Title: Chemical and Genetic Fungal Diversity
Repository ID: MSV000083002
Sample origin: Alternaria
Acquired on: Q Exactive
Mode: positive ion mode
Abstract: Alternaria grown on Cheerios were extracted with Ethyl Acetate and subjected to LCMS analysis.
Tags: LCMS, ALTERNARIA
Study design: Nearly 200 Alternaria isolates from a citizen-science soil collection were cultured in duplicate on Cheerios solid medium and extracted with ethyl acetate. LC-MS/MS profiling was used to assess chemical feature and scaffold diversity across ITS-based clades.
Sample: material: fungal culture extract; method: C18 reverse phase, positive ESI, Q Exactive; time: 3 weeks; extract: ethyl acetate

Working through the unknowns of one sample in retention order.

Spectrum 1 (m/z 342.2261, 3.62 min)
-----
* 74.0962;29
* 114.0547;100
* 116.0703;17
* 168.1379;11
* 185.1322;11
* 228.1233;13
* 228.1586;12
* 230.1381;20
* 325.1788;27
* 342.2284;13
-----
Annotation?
The ion is C18H32NO5+. A better scan would help confirm this. Estimated probability 0.96.
Peak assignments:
  342.2284 precursor
  230.1381 C11H20NO4+
  228.1586 C12H22NO3+
  228.1233 C11H18NO4+
  185.1322 C14H17+
  168.1379 C10H18NO+

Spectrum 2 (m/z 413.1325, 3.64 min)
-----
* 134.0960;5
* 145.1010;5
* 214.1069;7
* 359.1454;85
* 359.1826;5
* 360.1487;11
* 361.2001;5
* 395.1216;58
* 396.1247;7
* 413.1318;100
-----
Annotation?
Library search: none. No formula scored well. Losses from the precursor: H2O to 395.1216. By mass alone: 145.1010 C11H13+, 134.0960 C9H12N+.

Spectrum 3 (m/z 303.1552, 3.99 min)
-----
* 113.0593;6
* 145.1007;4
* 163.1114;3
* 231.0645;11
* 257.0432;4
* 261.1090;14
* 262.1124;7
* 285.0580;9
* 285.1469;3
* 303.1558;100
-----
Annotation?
Ion formula probably C16H24NaO4+. A better scan would help confirm this. Estimated probability 0.83.
Peak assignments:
  303.1558 precursor
  261.1090 C13H18NaO4+
  163.1114 C11H15O+
  145.1007 C11H13+
  113.0593 C6H9O2+
